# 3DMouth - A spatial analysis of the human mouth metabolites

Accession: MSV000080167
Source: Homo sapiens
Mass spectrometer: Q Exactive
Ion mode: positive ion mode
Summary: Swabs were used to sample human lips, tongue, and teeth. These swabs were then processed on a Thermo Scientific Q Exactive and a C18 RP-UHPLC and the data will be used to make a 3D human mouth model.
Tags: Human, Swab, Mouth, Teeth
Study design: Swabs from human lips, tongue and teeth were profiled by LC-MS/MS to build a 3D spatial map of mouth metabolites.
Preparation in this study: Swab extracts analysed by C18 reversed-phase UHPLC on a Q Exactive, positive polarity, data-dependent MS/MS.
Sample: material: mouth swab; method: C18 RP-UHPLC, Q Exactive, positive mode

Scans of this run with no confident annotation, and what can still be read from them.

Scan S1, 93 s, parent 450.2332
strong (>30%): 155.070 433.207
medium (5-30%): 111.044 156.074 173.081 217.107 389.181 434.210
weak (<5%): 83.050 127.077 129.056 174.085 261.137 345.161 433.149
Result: [M+NH4]+ of C20H32O10, probably 1,4,7,14,17,20-hexaoxacyclohexacosane-8,13,21,26-tetrone, O=C1CCCCC(=O)OCCOCCOC(=O)CCCCC(=O)OCCOCCO1.
Peak formulas, by exact mass: 433.207: C20H33O10+ loss of NH3; 389.181: C18H29O9+ loss of C2H7NO; 217.107: C10H17O5+; 111.044: C6H7O2+
Possible structures for C20H32O10 [M+NH4]+ (probability): 74% 1,4,7,14,17,20-hexaoxacyclohexacosane-8,13,21,26-tetrone, O=C1CCCCC(=O)OCCOCCOC(=O)CCCCC(=O)OCCOCCO1; 26% something else

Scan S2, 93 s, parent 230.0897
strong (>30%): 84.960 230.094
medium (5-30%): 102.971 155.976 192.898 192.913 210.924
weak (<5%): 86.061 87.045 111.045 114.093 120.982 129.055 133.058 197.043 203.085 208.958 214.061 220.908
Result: The ion is C10H13N3NaO2+. Another ion of the same compound would help confirm this.

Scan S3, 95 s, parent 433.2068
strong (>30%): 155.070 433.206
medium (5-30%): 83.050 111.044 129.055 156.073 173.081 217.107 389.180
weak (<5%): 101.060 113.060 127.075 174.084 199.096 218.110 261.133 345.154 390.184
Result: Tentatively 1,4,7,14,17,20-hexaoxacyclohexacosane-8,13,21,26-tetrone, O=C1CCCCC(=O)OCCOCCOC(=O)CCCCC(=O)OCCOCCO1 (C20H32O10, [M+H]+). Likely class: Carboxylic acids and derivatives.
Peak formulas, by exact mass: 433.206: precursor; 389.180: C18H29O9+ loss of C2H4O; 217.107: C10H17O5+; 129.055: C6H9O3+; 127.075: C7H11O2+; 111.044: C6H7O2+; 83.050: C5H7O+
Possible structures for C20H32O10 [M+H]+ (probability): 67% 1,4,7,14,17,20-hexaoxacyclohexacosane-8,13,21,26-tetrone, O=C1CCCCC(=O)OCCOCCOC(=O)CCCCC(=O)OCCOCCO1; 33% something else
